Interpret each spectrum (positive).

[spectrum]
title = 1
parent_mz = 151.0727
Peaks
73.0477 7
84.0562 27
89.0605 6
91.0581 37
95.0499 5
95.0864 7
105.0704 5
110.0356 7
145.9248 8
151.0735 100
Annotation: Fragments with one fitting formula: 89.0605 C4H9O2+, 84.0562 C3H6N3+. Often a marker: 89.0605 (polyethylene glycol unit); isomers are possible. Retention 3.0 min.

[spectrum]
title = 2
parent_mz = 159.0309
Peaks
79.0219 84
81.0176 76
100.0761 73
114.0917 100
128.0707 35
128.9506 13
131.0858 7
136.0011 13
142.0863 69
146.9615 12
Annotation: Unknown. Retention 2.9 min.

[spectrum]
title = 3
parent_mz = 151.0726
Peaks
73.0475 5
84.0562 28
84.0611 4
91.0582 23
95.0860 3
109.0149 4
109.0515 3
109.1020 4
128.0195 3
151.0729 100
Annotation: Fragments with one fitting formula: 109.0515 C4H5N4+, 95.0860 C7H11+, 84.0562 C3H6N3+. Retention 2.6 min.

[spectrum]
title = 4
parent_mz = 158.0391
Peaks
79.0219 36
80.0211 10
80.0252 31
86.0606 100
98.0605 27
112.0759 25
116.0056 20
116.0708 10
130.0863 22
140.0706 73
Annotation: Fragments with one fitting formula: 98.0605 C5H8NO+. Retention 2.5 min.

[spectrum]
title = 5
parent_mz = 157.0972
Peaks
70.0658 26 = C4H8N+
79.0219 100
115.0869 95 = C5H11N2O+
157.0968 6 = precursor
Annotation: Ion C7H13N2O2+, likely [M+H]+ of C7H12N2O2; structure open. (p = 0.78). Retention 2.9 min.
Ranked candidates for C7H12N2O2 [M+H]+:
  0.33 CC(=O)NC1CCCNC1=O
  0.67 none of these

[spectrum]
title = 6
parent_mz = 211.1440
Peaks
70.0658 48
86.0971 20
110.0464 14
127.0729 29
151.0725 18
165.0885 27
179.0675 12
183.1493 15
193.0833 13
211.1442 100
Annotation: [M+H]+ of C11H18N2O2; a weak lead is Cyclo(proline-leucine), CC(C)CC1NC(=O)C2CCCN2C1=O or something close to it. Retention 2.4 min.

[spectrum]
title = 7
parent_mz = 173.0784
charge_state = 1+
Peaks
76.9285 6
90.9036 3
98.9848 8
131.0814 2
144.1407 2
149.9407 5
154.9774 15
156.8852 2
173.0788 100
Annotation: Composition C6H14NaO4+; not identified further. Another ion of the same compound would help confirm this. Retention 2.8 min.

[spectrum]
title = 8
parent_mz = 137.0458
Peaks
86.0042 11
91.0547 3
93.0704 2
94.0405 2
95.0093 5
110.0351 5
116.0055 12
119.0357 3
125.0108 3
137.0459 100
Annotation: Composition C5H5N4O+; not identified further. This scan alone may not settle the call. Retention 2.6 min.

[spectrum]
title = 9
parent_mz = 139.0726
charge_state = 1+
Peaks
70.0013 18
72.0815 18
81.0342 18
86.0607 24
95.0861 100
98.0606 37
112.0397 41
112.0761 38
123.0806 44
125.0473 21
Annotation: Ion formula probably C4H7N6+. May be an in-source fragment. Some main peaks are unassigned, so the spectrum may be mixed. Retention 2.6 min.

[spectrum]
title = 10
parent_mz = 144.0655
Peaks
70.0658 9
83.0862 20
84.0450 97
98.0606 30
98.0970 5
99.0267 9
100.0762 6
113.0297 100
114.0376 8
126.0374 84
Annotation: Ion formula probably C6H10NO3+. Retention 2.6 min.

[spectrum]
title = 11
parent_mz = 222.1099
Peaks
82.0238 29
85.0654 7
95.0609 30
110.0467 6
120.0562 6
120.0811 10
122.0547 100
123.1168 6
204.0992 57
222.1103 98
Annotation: Ion formula probably C10H17NNaO3+. Another ion of the same compound would help confirm this. Retention 2.7 min.

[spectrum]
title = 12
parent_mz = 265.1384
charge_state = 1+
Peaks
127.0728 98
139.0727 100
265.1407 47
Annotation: [M+H]+ of C7H12N12; a weak lead is Nc1nc(N)nc(NCNc2nc(N)nc(N)n2)n1 or something close to it. (p = 0.51). Retention 2.4 min.
Ranked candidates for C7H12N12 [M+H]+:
  0.42 Nc1nc(N)nc(NCNc2nc(N)nc(N)n2)n1
  0.58 none of these

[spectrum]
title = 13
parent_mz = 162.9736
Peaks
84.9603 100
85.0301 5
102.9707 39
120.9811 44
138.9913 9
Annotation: Likely calcium adduct ion: CaC3H7O3S+. (p = 0.65). Retention 2.6 min.

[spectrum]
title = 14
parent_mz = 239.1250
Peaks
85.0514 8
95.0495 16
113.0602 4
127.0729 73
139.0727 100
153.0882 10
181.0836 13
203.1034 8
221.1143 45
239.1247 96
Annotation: Neutral losses: H2O to 221.1143. Retention 2.8 min.

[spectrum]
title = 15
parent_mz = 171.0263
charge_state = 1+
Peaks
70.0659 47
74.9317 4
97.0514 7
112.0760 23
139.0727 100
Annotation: Unknown. Retention 2.6 min.

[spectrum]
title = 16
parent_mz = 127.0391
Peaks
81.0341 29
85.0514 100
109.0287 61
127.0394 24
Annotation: Composition C6H7O3+; not identified further. Retention 2.6 min.

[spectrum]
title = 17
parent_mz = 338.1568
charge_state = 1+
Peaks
86.0607 7 = C4H8NO+
127.0729 4
128.0707 11 = C6H10NO2+
150.0775 100
192.0875 7
217.9387 7
277.9435 4
338.1578 17 = precursor
Annotation: Ion C13H20N7O4+, likely [M+H]+ of C13H19N7O4; structure open. Likely class: Purine nucleosides. (p = 0.81). Retention 2.7 min.

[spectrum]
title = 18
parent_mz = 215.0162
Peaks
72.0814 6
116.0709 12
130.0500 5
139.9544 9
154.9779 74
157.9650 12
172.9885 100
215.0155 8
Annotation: Ion formula probably C6H8NaO7+. This spectrum alone may not be enough to confirm it. Some main peaks are unassigned, so the spectrum may be mixed. Retention 2.9 min.

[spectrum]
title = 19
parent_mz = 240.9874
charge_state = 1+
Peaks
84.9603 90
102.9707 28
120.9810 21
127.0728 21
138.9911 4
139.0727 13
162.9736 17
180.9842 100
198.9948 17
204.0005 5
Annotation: Likely inorganic or metal-containing ion. (p = 0.80). Retention 2.8 min.

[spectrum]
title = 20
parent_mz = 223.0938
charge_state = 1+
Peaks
122.0547 23
123.0582 16
135.0667 28 = C6H7N4+
163.0728 27 = C6H7N6+
177.0885 22 = C7H9N6+
181.0717 11 = C7H9N4O2+
191.0676 46 = C7H7N6O+
205.0835 14 = C8H9N6O+
209.0782 52 = C7H9N6O2+
223.0938 100 = precursor
Annotation: Ion C8H11N6O2+, likely [M+H]+ of C8H10N6O2; structure open. (p = 0.81). Retention 2.9 min.

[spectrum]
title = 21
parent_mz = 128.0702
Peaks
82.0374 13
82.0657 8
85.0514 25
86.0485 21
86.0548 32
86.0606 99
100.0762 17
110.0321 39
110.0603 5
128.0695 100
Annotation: Neutral losses: CO to 100.0762, C2H2O to 86.0606. Fragments with one fitting formula: 110.0603 C6H8NO+, 100.0762 C5H10NO+, 86.0606 C4H8NO+, 82.0657 C5H8N+. Retention 2.5 min.

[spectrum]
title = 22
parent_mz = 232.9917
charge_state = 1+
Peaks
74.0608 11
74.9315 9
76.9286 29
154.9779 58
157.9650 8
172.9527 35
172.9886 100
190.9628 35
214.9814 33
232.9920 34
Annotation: Likely inorganic or metal-containing ion. (p = 0.80). Retention 2.9 min.

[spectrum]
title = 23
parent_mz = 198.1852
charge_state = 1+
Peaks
71.0863 7 = C5H11+
72.0451 7 = C3H6NO+
83.0862 67 = C6H11+
86.0607 15 = C4H8NO+
97.1017 25 = C7H13+
139.0730 13
156.1748 100 = C10H22N+
156.9746 12
174.9861 17
198.1854 59 = precursor
Annotation: Ion C12H24NO+, likely [M+H]+ of C12H23NO; structure open. (p = 0.84). Retention 2.7 min.

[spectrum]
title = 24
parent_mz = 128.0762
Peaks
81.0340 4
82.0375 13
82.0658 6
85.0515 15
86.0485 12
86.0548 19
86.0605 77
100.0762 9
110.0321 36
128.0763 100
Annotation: No confident match or formula. Retention 2.6 min.

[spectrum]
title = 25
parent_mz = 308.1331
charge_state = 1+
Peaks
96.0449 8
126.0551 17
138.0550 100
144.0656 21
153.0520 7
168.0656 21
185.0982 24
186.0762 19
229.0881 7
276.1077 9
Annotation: Fragments with one fitting formula: 168.0656 C8H10NO3+, 144.0656 C6H10NO3+, 138.0550 C7H8NO2+, 126.0551 C6H8NO2+, 96.0449 C5H6NO+. Retention 2.4 min.

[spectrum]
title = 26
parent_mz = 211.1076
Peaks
70.0659 26 = C4H8N+
110.0465 14
127.0729 19
134.0601 37 = C8H8NO+
140.0706 11 = C7H10NO2+
151.0729 21
152.0706 100 = C8H10NO2+
167.1041 22
179.0677 13
211.1083 33 = precursor
Annotation: Tentatively CC(=O)NCc1c(CO)cnc(C)c1O (C10H14N2O3, [M+H]+). (p = 0.57). Retention 2.5 min.
Ranked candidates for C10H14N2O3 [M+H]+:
  0.57 CC(=O)NCc1c(CO)cnc(C)c1O
  0.04 CC(=O)NCc1c(C)cc(C)n(O)c1=O
  0.39 none of these

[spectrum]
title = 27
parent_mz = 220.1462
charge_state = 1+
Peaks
80.0267 31 = C2H7ClN+
85.0653 10 = C5H9O+
120.0576 100 = C5H11ClN+
123.1169 8 = C9H15+
164.0837 5 = C7H15ClNO+
220.1462 80 = precursor
Annotation: Ion C11H23ClNO+, likely [M+H]+ of C11H22ClNO; structure open. (p = 0.80). Retention 2.8 min.
Ranked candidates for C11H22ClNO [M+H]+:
  0.18 CC1(C)CC(O)CC(C)(C)N1CCCl (in silico)
  0.82 none of these

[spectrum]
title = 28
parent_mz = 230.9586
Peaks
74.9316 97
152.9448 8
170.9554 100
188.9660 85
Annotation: Likely inorganic or metal-containing ion. (p = 0.80). Retention 2.6 min.

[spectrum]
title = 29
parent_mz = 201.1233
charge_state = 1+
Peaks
72.0815 82 = C4H10N+
84.0450 27 = C4H6NO+
130.0500 6 = C5H8NO3+
155.1179 12 = C8H15N2O+
156.1023 4 = C8H14NO2+
168.0350 5
184.0970 100 = C9H14NO3+
186.0465 4
201.1229 18 = precursor
Annotation: Ion C9H17N2O3+, likely [M+H]+ of C9H16N2O3; structure open. (p = 0.75). Retention 2.4 min.
Ranked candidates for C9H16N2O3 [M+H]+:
  0.19 2-amino-5-oxo-5-pyrrolidin-1-ylpentanoic acid, NC(CCC(=O)N1CCCC1)C(=O)O (in silico)
  0.81 none of these

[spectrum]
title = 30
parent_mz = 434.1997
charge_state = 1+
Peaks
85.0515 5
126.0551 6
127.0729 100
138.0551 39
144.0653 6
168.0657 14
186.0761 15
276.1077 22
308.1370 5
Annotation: Formula candidates: C17H33NNaO10+ 0.57. Top candidate: [M+Na]+ of C17H33NO10. Assuming C17H33NNaO10+: fragments: 276.1077 C11H18NO7+, 186.0761 C8H12NO4+, 168.0657 C8H10NO3+, 144.0653 C6H10NO3+, 138.0551 C7H8NO2+, 127.0729 C5H12NaO2+, 126.0551 C6H8NO2+. Retention 2.6 min.

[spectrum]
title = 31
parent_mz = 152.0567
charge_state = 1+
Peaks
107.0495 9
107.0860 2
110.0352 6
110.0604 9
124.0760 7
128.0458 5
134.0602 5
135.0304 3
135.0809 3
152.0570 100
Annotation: Neutral losses: NH3 to 135.0304. Fragments with one fitting formula: 135.0304 C5H3N4O+, 110.0604 C6H8NO+, 110.0352 C4H4N3O+, 107.0495 C7H7O+. Retention 3.0 min.

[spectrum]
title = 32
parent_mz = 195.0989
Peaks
70.0658 5 = C4H8N+
85.0514 5
125.0712 29
128.0570 5
135.0442 10
136.0476 20
139.0727 99
153.0657 4
167.1042 8 = C6H11N6+
195.0990 100 = precursor
Annotation: Ion formula probably C7H11N6O+. Another ion of the same compound would help confirm this. (p = 0.73). Retention 2.9 min.

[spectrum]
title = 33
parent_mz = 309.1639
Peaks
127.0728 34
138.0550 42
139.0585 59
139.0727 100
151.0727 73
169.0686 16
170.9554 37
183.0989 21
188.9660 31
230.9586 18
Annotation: Fragments with one fitting formula: 138.0550 C7H8NO2+. Retention 2.6 min.

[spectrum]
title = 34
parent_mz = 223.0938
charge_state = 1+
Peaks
97.0652 22
127.0728 22
135.0666 21 = C6H7N4+
139.0728 7
163.0609 11
177.0883 28 = C7H9N6+
179.1040 28 = C7H11N6+
181.0716 7 = C7H9N4O2+
205.0831 47 = C8H9N6O+
223.0935 100 = precursor
Annotation: Ion formula probably C8H11N6O2+. (p = 0.82). Retention 2.5 min.
Ranked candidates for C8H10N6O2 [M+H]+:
  0.14 CNc1nnc(-c2nc[nH]c2C(=O)O)n1C
  0.03 Cc1[nH]nc(-n2ncc(N)c2N)c1C(=O)O
  0.83 none of these

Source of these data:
Source given for the study: Streptomyces
MS platform: Q Exactive
Sample: extract: methanol
Study: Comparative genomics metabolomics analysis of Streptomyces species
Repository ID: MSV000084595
